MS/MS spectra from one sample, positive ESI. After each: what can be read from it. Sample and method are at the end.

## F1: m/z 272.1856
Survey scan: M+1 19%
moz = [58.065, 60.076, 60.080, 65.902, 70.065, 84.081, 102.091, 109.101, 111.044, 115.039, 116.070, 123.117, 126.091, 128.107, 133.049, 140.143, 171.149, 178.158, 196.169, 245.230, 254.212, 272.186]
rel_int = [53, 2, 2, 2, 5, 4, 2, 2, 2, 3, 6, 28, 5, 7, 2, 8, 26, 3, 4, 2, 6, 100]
label = ["C3H8N+", "", "", "", "C4H8N+", "C5H10N+ (C9H16O4 lost)", "", "", "", "C5H7O3+ (C9H19NO lost)", "C5H10NO2+ (C9H16O2 lost)", "C9H15+ (C5H11NO4 lost)", "C7H12NO+ (C7H14O3 lost)", "C7H14NO+ (C7H12O3 lost)", "", "C9H18N+ (C5H8O4 lost)", "", "C12H20N+ (C2H6O4 lost)", "C12H22NO+ (C2H4O3 lost)", "", "", "precursor"]
ID: Likely formula C14H25NO4 ([M+H]+, ion C14H26NO4+). Likely class: Fatty Acyls. (p = 0.90). Elutes at 0.8 min. Energy setting: 30.
Candidates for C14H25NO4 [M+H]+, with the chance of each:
COC(=O)CCC(=O)OC1CC(C)(C)NC(C)(C)C1, p=25%
CC1(C)CC(OC(=O)CCCC(=O)O)CC(C)(C)N1, p=23%
CC(CC(=O)OC1CC(C)(C)NC(C)(C)C1)C(=O)O, p=4%
other, p=48%

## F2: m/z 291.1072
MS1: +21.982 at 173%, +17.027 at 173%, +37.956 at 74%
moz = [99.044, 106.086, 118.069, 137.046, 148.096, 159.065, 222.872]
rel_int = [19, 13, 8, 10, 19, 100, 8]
label = ["C5H7O2+ (C7H12O6 lost)", "", "", "", "", "C7H11O4+ (C5H8O4 lost)", ""]
ID: The ion is C12H19O8+. A better scan would help confirm this. (p = 0.93). Elutes at 0.8 min. Energy setting: 30.

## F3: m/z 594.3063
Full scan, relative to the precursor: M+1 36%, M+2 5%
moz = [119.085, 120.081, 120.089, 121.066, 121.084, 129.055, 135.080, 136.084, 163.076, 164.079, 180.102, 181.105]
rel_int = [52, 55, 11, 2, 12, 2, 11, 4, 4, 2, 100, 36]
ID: Fragments with one fitting formula: 135.080 C9H11O+, 120.081 C8H10N+, 119.085 C9H11+. Elutes at 0.8 min. Energy setting: 30.

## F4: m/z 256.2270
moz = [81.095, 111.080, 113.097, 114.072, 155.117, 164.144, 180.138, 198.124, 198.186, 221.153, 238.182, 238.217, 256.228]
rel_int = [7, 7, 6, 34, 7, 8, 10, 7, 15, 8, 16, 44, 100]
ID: The ion is C15H30NO2+. The spectrum may be mixed. Elutes at 0.8 min. Energy setting: 30.

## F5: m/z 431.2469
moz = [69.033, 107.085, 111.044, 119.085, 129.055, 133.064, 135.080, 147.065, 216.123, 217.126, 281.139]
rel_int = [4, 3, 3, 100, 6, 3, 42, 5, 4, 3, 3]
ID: The ion is C21H36NO8+. The selected precursor is its M+1 isotope peak. (p = 0.93). Elutes at 0.8 min. Energy setting: 30.

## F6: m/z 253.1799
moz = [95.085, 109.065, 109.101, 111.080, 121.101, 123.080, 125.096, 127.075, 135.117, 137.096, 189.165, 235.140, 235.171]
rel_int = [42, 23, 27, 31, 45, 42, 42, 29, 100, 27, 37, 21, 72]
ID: Mass differences fit CH2O2 + H2O to 189.165. Fragments with one fitting formula: 137.096 C9H13O+, 135.117 C10H15+, 127.075 C7H11O2+, 125.096 C8H13O+, 123.080 C8H11O+, 111.080 C7H11O+, 109.101 C8H13+, 95.085 C7H11+. The spectrum may be mixed. Elutes at 0.8 min. Energy setting: 30.

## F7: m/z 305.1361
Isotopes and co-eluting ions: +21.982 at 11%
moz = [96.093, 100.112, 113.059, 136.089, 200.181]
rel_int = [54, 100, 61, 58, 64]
label = ["", "", "C6H9O2+ (C6H17KO4 lost)", "C9H12O+•", ""]
ID: The ion is C12H26KO6+. Likely class: Organooxygen compounds. Another ion of the same compound would help confirm this. (p = 0.98). Elutes at 0.8 min. Energy setting: 30.

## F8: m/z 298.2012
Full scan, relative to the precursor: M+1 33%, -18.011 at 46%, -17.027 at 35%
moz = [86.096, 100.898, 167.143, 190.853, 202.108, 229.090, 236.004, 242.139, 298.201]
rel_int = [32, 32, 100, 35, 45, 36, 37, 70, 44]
label = ["C5H12N+", "", "C11H19O+ (C5H9NO3 lost)", "", "C9H16NO4+ (C7H12 lost)", "", "", "C12H20NO4+ (C4H8 lost)", "precursor"]
ID: Best ion formula, uncertain: C16H28NO4+. (p = 0.65). Elutes at 0.8 min. Energy setting: 30.

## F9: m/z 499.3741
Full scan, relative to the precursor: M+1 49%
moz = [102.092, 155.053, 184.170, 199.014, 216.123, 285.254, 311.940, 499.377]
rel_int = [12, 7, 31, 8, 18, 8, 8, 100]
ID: Candidate ion formulas, none certain: C27H51N2O6+ (66% of fragment height). Under C27H51N2O6+: assigned ions: 285.254 C16H33N2O2+, 216.123 C10H18NO4+, 184.170 C11H22NO+, 102.092 C5H12NO+. Elutes at 0.8 min. Energy setting: 30.

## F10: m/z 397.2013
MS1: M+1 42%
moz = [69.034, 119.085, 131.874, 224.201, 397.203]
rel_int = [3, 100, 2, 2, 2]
label = ["", "C9H11+", "", "", "precursor"]
ID: The ion is C24H29O5+. A better scan would help confirm this. (p = 0.94). Elutes at 0.8 min. Energy setting: 30.
Candidates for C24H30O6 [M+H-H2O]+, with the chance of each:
Dimethyldibenzylidene sorbitol, Cc1ccc(C2OC3COC(c4ccc(C)c(C)c4)OC3C(C(O)CO)O2)cc1C, p=17%
Cc1ccc(C)c(C2OC3COC(c4cc(C)ccc4C)OC3C(C(O)CO)O2)c1, p=6%
other, p=77%

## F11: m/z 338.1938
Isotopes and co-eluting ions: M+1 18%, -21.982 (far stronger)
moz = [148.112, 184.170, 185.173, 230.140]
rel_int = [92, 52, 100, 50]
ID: The ion is C16H29NNaO5+. Another ion of the same compound would help confirm this. Elutes at 0.8 min. Energy setting: 30.

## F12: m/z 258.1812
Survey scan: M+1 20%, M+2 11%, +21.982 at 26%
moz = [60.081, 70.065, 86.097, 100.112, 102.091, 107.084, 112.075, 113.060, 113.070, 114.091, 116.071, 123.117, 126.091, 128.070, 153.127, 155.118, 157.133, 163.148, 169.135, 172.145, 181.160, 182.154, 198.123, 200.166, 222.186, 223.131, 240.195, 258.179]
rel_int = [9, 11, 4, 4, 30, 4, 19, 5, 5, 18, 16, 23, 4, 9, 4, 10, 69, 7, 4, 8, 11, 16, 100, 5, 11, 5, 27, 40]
label = ["C3H10N+ (C9H14N2O3 lost)", "C4H8N+ (C8H16N2O3 lost)", "C5H12N+ (C7H12N2O3 lost)", "C6H14N+ (C6H10N2O3 lost)", "C5H12NO+ (C7H12N2O2 lost)", "", "C6H10NO+ (C6H14N2O2 lost)", "C6H9O2+ (C6H15N3O lost)", "C5H9N2O+ (C7H15NO2 lost)", "C6H12NO+ (C6H12N2O2 lost)", "C5H10NO2+ (C7H14N2O lost)", "C9H15+ (C3H9N3O3 lost)", "C7H12NO+ (C5H12N2O2 lost)", "C6H10NO2+ (C6H14N2O lost)", "C10H17O+ (C2H7N3O2 lost)", "C8H15N2O+ (C4H9NO2 lost)", "C8H17N2O+ (C4H7NO2 lost)", "", "", "C8H18N3O+ (C4H6O2 lost)", "", "C11H20NO+ (CH4N2O2 lost)", "C9H16N3O2+ (C3H8O lost)", "", "", "", "", "precursor"]
ID: Best ion formula, uncertain: C12H24N3O3+. A better scan would help confirm this. (p = 0.75). Elutes at 0.8 min. Energy setting: 30.

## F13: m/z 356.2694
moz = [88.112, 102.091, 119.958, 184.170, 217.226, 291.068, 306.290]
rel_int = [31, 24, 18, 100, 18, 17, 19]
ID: Fragments with one fitting formula: 102.091 C5H12NO+, 88.112 C5H14N+. The spectrum may be mixed. Elutes at 0.8 min. Energy setting: 30.

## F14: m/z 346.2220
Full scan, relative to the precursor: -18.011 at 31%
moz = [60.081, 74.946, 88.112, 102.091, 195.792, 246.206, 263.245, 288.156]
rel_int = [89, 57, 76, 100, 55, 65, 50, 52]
label = ["C3H10N+", "", "C5H14N+", "C5H12NO+", "", "C13H28NO3+ (C4H4O3 lost)", "", ""]
ID: Best ion formula, uncertain: C17H32NO6+. A better scan would help confirm this. (p = 0.76). Elutes at 0.8 min. Energy setting: 30.

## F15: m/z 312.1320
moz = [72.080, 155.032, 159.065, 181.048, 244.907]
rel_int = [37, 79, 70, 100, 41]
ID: Best ion formula, uncertain: C12H23KN3O4+. Another ion of the same compound would help confirm this. Elutes at 0.8 min. Energy setting: 30.

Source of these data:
Sample origin: Caenorhabditis elegans
Mass spectrometer: Thermo Orbitrap ID-X Tribrid
Method: positive mode lipidomics, C18
Medium: NGM plates with OP50, 51 mM NaCl
Time: day 1 adult
Genotype: wild type
Material: whole worms (day 1 adults)
Sample metadata: sample source: C.Elegans tissue
Project: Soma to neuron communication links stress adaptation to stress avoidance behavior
